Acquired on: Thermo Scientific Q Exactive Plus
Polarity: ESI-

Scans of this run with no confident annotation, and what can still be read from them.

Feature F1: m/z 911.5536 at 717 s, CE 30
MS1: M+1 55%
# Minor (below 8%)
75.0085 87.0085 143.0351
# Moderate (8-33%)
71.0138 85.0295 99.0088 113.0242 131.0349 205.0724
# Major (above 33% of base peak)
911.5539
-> No annotation.

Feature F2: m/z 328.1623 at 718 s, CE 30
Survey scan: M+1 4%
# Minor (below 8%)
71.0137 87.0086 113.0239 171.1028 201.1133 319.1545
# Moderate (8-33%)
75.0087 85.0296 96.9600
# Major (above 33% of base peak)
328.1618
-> No annotation.

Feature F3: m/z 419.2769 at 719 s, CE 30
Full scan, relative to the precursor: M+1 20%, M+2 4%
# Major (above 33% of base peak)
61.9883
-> Tentative composition C20H39N2O7-. A better scan would help confirm this.

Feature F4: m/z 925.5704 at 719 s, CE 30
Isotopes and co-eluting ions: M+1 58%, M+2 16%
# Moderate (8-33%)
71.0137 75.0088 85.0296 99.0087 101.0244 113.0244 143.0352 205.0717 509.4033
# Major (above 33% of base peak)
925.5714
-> Unassigned.

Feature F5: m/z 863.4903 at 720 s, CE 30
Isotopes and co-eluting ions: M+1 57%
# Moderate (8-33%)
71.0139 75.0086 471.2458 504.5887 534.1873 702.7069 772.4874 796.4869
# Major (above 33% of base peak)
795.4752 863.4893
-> Tentative composition C43H72N2NaO14-. Another ion of the same compound would help confirm this.
Assigned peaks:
  71.0139: C3H3O2-
  75.0086: C2H3O3-
  471.2458: C20H39O12-
  796.4869: C42H70NO13- (CH2NNaO lost)
  863.4893: precursor

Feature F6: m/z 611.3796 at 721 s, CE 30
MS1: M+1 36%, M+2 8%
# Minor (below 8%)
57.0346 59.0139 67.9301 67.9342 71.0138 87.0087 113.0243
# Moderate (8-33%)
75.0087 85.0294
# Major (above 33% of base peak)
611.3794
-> Tentative composition C33H55O10-.
Assigned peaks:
  57.0346: C3H5O-
  59.0139: C2H3O2-
  71.0138: C3H3O2-
  75.0087: C2H3O3-
  85.0294: C4H5O2-
  87.0087: C3H3O3-
  113.0243: C5H5O3-
  611.3794: precursor
Possible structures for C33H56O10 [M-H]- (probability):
  14% cholestane-3,7,12,25-tetrol-3-glucuronide, CC(CCCC(C)(C)O)C1CCC2C3C(O)CC4CC(OC5OC(C(=O)O)C(O)C(O)C5O)CCC4(C)C3CC(O)C12C
  6% CC(C)C(CCC(C)C1CC(O)C2C3CC(O)C4CC(O)CCC4(C)C3CCC12C)OC1OC(C(=O)O)C(O)C(O)C1O (in silico)
  80% none of these

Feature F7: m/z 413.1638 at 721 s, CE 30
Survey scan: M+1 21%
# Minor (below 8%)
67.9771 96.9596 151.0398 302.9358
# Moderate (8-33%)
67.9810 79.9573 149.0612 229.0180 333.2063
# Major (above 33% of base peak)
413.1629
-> The ion is C20H29O7S-. A better scan would help confirm this.
Assigned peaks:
  96.9596: HO4S-
  149.0612: C9H9O2-
  151.0398: C8H7O3-
  229.0180: C9H9O5S-
  333.2063: C20H29O4- (SO3 lost)
  413.1629: precursor

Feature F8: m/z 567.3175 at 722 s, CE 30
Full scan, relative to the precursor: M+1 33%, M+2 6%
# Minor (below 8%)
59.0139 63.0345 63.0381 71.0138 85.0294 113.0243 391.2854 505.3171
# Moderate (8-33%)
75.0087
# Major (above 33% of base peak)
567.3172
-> [M-H]- of C30H48O10; a weak lead is chenodeoxycholoyl-24-O-(beta-glucuronate), CC(CCC(=O)OC1OC(C(=O)O)C(O)C(O)C1O)C1CCC2C3C(O)CC4CC(O)CCC4(C)C3CCC12C or something close to it. Likely class: Steroids and steroid derivatives.
Assigned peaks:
  59.0139: C2H3O2-
  71.0138: C3H3O2-
  75.0087: C2H3O3-
  85.0294: C4H5O2-
  113.0243: C5H5O3-
  391.2854: C24H39O4-
  505.3171: C29H45O7- (CH2O3 lost)
  567.3172: precursor
Possible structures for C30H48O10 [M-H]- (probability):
  23% chenodeoxycholoyl-24-O-(beta-glucuronate), CC(CCC(=O)OC1OC(C(=O)O)C(O)C(O)C1O)C1CCC2C3C(O)CC4CC(O)CCC4(C)C3CCC12C
  10% deoxycholoyl-24-O-(beta-glucuronate), CC(CCC(=O)OC1OC(C(=O)O)C(O)C(O)C1O)C1CCC2C3CCC4CC(O)CCC4(C)C3CC(O)C12C
  8% hyodeoxycholoyl-24-O-(beta-glucuronate), CC(CCC(=O)OC1OC(C(=O)O)C(O)C(O)C1O)C1CCC2C3CC(O)C4CC(O)CCC4(C)C3CCC12C
  7% hyodeoxycholate 6-O-(beta-glucuronate), CC(CCC(=O)O)C1CCC2C3CC(OC4OC(C(=O)O)C(O)C(O)C4O)C4CC(O)CCC4(C)C3CCC12C
  52% none of these

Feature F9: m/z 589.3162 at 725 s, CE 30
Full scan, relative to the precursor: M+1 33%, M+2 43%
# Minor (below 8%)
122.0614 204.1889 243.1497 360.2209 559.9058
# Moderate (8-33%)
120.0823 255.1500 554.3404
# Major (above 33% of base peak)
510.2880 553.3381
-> Neutral losses: HCl to 553.3381.

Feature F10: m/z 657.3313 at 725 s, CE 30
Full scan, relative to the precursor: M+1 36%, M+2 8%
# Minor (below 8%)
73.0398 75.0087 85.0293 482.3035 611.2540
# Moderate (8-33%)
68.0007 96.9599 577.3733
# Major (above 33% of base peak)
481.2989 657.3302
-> C33H53O11S-; most likely C33H54O11S as [M-H]-. No structure assigned. Likely class: Steroids and steroid derivatives.
Assigned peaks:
  75.0087: C2H3O3-
  85.0293: C4H5O2-
  96.9599: HO4S-
  481.2989: C27H45O5S-
  577.3733: C33H53O8- (SO3 lost)
  657.3302: precursor
Possible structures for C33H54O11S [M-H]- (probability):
  13% CC(C)CCCC(C)C1CCC2C3CC(OS(=O)(=O)O)C4CC(OC5OC(C(=O)O)C(O)C(O)C5O)CCC4(C)C3=CCC12C (in silico)
  3% CC(C)C(CCC(C)C1CCC2C3CC=C4CC(OS(=O)(=O)O)CCC4(C)C3CCC12C)OC1OC(C(=O)O)C(O)C(O)C1O
  84% none of these

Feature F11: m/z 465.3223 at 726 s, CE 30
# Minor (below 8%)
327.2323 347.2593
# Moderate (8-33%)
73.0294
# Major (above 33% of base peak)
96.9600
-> Tentative composition C27H45O6-. The spectrum may be mixed.

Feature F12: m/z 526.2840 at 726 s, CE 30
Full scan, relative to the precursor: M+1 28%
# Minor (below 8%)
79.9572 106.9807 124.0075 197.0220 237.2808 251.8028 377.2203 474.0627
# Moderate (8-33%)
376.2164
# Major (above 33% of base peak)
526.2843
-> Candidate ion formulas, none certain: C27H44NO7S- 0.15.

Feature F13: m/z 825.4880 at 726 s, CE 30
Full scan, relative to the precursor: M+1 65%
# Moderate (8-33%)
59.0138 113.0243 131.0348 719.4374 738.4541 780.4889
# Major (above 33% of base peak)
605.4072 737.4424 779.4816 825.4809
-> Neutral losses: CH2O2 to 779.4816.

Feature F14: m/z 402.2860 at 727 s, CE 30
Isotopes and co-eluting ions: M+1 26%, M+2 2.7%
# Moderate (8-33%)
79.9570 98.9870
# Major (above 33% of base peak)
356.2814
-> Tentative composition C21H40NO6-.
Assigned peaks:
  356.2814: C20H38NO4- (CH2O2 lost)

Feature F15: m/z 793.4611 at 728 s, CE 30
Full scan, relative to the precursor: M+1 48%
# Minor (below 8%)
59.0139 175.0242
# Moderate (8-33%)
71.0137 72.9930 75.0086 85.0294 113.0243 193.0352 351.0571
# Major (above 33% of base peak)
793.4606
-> No confident match or formula.
